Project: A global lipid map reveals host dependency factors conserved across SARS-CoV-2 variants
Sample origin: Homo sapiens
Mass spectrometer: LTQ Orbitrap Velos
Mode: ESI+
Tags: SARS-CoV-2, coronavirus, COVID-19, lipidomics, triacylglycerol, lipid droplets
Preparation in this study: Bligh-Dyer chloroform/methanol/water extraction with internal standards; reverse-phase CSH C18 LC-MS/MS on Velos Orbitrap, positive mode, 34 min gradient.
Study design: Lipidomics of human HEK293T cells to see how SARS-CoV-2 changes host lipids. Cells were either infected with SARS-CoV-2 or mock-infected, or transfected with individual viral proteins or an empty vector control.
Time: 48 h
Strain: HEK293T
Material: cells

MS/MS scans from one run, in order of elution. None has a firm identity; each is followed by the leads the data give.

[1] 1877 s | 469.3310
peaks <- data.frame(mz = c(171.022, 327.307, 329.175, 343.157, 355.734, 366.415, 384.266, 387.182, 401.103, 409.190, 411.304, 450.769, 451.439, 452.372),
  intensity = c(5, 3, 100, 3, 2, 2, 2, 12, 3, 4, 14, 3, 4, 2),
  annotation = c(NA, NA, "C18H26NaO4+", NA, NA, NA, NA, NA, NA, NA, NA, NA, NA, NA))
Result: Ion C28H46NaO4+, likely [M+Na]+ of C28H46O4; structure open. Class: Benzene and substituted derivatives. A better scan would help confirm this. Estimated probability 0.71.

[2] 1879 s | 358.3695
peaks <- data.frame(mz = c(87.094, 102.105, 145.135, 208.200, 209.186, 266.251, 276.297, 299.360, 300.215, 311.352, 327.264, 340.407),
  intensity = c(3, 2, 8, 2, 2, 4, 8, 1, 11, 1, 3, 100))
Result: The ion is C22H48NO2+.

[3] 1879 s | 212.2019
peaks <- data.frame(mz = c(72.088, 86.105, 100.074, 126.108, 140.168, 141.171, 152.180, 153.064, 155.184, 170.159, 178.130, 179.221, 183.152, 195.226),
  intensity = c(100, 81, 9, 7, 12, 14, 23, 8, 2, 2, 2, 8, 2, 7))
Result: Tentative composition C13H26NO+. A better scan would help confirm this. Much of the strong signal is not assigned to this ion.

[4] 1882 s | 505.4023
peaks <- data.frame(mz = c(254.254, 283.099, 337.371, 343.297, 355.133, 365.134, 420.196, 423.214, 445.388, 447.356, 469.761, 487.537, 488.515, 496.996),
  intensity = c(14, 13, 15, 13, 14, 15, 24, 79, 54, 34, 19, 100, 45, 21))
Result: Tentative composition C30H53N2O4+. A better scan would help confirm this. Much of the strong signal is not assigned to this ion.

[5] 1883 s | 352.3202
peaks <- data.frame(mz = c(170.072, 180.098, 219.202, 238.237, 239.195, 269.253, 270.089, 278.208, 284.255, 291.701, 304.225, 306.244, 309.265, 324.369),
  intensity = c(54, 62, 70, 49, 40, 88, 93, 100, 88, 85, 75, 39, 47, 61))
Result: Tentative composition C20H43NNaO2+. Another ion of the same compound would help confirm this. Much of the strong signal is not assigned to this ion.

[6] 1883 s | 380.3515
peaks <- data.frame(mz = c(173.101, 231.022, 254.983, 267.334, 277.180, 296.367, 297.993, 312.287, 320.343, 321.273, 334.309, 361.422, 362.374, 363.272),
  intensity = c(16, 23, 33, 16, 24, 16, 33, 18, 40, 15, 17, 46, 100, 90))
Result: Tentative composition C22H47NNaO2+. Another ion of the same compound would help confirm this. Much of the strong signal is not assigned to this ion.

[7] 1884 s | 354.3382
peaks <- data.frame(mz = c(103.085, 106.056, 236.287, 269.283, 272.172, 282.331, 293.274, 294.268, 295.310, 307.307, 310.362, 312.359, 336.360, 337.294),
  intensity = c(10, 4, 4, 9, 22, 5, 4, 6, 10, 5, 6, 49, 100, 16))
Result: Tentative composition C22H44NO2+. Much of the strong signal is not assigned to this ion.

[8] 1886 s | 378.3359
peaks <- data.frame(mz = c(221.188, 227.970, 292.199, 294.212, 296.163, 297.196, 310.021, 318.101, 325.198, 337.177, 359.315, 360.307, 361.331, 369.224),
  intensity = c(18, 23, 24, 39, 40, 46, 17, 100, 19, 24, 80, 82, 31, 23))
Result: Tentative composition C22H45NNaO2+. Another ion of the same compound would help confirm this. Much of the strong signal is not assigned to this ion.

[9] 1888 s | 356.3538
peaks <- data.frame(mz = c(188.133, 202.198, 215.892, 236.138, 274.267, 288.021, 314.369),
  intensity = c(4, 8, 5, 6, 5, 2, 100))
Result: The ion is C22H46NO2+. Much of the strong signal is not assigned to this ion.

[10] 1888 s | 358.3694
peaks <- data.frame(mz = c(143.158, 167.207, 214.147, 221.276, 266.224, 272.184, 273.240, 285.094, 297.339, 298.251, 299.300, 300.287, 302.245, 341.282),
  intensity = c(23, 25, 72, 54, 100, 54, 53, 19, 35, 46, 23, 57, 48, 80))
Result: Tentative composition C22H48NO2+.

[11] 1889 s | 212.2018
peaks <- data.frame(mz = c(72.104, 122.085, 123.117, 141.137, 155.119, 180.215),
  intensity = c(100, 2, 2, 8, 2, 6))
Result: Tentative composition C13H26NO+. Much of the strong signal is not assigned to this ion.

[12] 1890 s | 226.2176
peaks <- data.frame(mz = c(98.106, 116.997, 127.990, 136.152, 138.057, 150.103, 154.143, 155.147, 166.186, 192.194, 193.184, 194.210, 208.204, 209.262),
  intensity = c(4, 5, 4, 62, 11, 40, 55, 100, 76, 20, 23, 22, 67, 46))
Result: Tentative composition C14H28NO+. A better scan would help confirm this. Much of the strong signal is not assigned to this ion.

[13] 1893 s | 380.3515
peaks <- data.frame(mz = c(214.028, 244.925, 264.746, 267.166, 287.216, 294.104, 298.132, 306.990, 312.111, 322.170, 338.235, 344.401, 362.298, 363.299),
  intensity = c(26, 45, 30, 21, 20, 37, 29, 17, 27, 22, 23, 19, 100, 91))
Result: Tentative composition C22H47NNaO2+. Another ion of the same compound would help confirm this.

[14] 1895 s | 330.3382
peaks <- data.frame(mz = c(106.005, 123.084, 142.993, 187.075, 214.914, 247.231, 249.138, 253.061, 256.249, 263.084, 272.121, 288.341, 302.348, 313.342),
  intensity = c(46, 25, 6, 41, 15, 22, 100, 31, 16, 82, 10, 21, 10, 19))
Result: Tentative composition C20H44NO2+. Much of the strong signal is not assigned to this ion.

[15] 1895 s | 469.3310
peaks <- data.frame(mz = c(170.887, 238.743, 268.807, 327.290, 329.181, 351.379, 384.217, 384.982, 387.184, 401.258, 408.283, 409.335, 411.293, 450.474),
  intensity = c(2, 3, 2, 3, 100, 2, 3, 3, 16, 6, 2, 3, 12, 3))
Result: Tentative composition C28H46NaO4+. A better scan would help confirm this. Much of the strong signal is not assigned to this ion.

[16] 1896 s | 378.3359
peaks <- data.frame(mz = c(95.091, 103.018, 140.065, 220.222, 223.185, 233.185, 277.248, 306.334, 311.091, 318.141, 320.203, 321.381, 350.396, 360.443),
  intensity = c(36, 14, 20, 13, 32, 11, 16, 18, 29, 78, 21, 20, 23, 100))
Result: The ion is C22H45NNaO2+. Another ion of the same compound would help confirm this. Much of the strong signal is not assigned to this ion.

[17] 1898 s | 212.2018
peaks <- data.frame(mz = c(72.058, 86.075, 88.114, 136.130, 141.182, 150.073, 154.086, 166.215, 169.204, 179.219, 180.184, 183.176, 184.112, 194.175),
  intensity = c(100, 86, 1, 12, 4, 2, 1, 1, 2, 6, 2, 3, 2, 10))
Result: The ion is C13H26NO+. Much of the strong signal is not assigned to this ion.

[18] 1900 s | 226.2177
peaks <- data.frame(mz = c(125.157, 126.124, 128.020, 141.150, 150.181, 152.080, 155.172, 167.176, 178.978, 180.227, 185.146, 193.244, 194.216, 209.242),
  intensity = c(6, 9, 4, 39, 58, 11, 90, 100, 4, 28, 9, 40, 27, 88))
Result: Tentative composition C14H28NO+. A better scan would help confirm this. Much of the strong signal is not assigned to this ion.

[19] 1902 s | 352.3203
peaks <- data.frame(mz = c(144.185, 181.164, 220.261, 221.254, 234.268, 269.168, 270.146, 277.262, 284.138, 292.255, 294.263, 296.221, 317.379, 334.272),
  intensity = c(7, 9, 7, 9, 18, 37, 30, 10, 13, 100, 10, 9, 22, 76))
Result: Tentative composition C20H43NNaO2+. Another ion of the same compound would help confirm this. Much of the strong signal is not assigned to this ion.

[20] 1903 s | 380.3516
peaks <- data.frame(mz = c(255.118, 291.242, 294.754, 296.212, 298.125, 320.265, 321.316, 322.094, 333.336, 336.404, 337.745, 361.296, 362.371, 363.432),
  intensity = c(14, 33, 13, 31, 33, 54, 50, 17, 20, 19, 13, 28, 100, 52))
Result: Tentative composition C22H47NNaO2+. Another ion of the same compound would help confirm this. Much of the strong signal is not assigned to this ion.

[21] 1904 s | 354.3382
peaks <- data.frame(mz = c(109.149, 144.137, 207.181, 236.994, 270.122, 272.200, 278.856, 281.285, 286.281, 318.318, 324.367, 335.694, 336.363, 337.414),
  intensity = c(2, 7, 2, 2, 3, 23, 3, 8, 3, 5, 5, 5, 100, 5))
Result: Tentative composition C22H44NO2+. Much of the strong signal is not assigned to this ion.

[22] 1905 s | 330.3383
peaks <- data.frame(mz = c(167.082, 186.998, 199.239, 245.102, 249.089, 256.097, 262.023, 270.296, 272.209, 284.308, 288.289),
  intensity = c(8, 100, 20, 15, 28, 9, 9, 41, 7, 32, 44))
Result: Tentative composition C20H44NO2+. Much of the strong signal is not assigned to this ion.

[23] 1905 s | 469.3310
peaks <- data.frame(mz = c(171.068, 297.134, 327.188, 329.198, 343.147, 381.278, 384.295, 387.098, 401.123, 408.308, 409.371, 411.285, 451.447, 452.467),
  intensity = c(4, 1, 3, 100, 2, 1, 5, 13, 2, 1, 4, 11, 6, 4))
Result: Tentative composition C28H46NaO4+. A better scan would help confirm this. Much of the strong signal is not assigned to this ion.

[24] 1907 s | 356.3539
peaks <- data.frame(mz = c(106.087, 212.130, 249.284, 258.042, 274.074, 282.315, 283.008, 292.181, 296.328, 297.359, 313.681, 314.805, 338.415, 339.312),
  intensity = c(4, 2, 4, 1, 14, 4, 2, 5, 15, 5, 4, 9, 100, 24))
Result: The ion is C22H46NO2+. Much of the strong signal is not assigned to this ion.

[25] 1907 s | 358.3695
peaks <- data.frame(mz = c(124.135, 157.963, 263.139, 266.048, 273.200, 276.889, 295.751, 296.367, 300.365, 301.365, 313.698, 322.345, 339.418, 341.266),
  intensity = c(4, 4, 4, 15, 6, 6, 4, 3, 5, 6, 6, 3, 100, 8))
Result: Tentative composition C22H48NO2+. Much of the strong signal is not assigned to this ion.

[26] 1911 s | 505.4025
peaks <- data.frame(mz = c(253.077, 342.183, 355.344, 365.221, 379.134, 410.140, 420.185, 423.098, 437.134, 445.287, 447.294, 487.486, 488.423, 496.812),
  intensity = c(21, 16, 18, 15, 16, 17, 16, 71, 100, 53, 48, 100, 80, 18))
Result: Tentative composition C30H53N2O4+. A better scan would help confirm this. Much of the strong signal is not assigned to this ion.

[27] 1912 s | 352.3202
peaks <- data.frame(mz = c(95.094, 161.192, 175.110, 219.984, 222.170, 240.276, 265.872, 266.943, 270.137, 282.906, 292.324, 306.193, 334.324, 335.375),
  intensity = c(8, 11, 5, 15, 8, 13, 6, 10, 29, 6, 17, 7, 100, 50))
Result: Tentative composition C20H43NNaO2+. Another ion of the same compound would help confirm this. Much of the strong signal is not assigned to this ion.

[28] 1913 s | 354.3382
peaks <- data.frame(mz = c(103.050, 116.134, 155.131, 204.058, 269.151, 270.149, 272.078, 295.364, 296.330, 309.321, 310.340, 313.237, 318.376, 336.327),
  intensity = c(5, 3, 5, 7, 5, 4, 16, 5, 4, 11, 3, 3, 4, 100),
  annotation = c(NA, NA, NA, NA, NA, NA, NA, NA, NA, NA, NA, NA, NA, "C22H42NO+"))
Result: Ion C22H44NO2+, likely [M+H]+ of C22H43NO2; structure open. Estimated probability 0.73.

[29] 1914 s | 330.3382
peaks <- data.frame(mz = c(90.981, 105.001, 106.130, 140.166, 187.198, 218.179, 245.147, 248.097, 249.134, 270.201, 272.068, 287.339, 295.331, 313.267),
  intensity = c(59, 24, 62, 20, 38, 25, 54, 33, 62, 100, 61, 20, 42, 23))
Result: Tentative composition C20H44NO2+. Much of the strong signal is not assigned to this ion.
